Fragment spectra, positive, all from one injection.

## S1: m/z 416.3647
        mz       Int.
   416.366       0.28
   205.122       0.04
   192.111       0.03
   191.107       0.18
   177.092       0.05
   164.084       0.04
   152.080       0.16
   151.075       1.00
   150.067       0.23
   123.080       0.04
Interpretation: Candidate ion formulas, none certain: C24H51NO2P+ (73% of fragment height). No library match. Eluted at 650 s.

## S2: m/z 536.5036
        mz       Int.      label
   518.497       0.05
   282.279       0.06 C18H36NO+
   281.269       0.05
   280.263       0.24 C18H34NO+
   263.256       0.25
   262.253       1.00 C18H32N+
   256.263       0.04
   250.255       0.09
Interpretation: Tentatively the lipid Cer 34:2;O2 (C34H65NO3, [M+H]+). (p = 0.54). Eluted at 657 s.

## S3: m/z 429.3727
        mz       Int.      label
   429.372       0.11 C29H49O2+ (precursor)
   205.122       0.11 C13H17O2+
   191.110       0.07
   177.090       0.14 C11H13O2+
   166.092       0.08
   165.090       1.00 C10H13O2+
   164.082       0.13 C10H12O2+•
   163.111       0.12 C11H15O+
   159.116       0.05  C12H15+
   149.097       0.06
Interpretation: Likely formula C29H48O2 ([M+H]+, ion C29H49O2+). Class: Prenol lipids. (p = 0.73). Eluted at 665 s.
Chance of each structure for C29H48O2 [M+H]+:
C=C(C)CCCC(C)CCCC(C)CCCC1(C)CCc2c(C)c(O)c(C)c(C)c2O1 (0.30)
C=C(C)C(CCC(C)CCCC(C)C)CCC1(C)CCc2c(C)c(O)c(C)c(C)c2O1 (0.03)
other (0.67)

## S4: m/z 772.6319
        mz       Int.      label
   611.577       0.14 C42H75O2+ (loss of C2H11NO7)
   610.578       0.40 C38H76NO4+ (loss of C6H10O5)
   594.580       0.07 C38H76NO3+ (loss of C6H10O6)
   593.571       0.36
   592.567       1.00 C38H74NO3+ (loss of C6H12O6)
   574.559       0.09
   328.323       0.09
   282.278       0.19 C18H36NO+
   264.268       0.09 C18H34N+
   247.244       0.06
Interpretation: Likely formula C44H85NO9 ([M+H]+, ion C44H86NO9+). Class: Sphingolipids. (p = 0.99). Eluted at 674 s.

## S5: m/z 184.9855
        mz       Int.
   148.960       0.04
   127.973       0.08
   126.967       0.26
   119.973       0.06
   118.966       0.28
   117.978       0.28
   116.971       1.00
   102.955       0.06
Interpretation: Likely inorganic or metal-containing ion. (p = 0.80). Eluted at 680 s.

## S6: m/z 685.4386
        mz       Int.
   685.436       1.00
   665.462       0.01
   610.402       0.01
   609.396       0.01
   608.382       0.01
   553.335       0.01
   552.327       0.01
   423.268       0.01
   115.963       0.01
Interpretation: Tentative composition C42H63NaO4P+. Another ion of the same compound would help confirm this. Eluted at 706 s.

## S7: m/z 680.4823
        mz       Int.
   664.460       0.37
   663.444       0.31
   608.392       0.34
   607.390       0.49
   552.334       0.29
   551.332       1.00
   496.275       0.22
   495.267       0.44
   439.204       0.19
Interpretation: Tentative composition C42H67NO4P+. Eluted at 709 s.

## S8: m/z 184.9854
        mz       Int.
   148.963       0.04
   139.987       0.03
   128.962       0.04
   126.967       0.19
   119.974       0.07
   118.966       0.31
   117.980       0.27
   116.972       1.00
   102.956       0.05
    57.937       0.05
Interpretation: Likely inorganic or metal-containing ion. (p = 0.80). Eluted at 711 s.

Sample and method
Source given for the study: food metagenome
Acquired on: maXis
Study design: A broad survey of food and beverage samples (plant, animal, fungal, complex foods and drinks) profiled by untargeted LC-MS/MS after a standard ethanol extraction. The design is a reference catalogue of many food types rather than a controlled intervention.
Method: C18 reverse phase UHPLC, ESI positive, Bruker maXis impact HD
Material: Grain_mixtures_zoo_foods_corn_base
Extract: ethanol-water (19:1)
Food category: food_source_plant
Setting: solid material, frozen
Data set: GFOP - Food - Beverage - Data set 1
Keywords: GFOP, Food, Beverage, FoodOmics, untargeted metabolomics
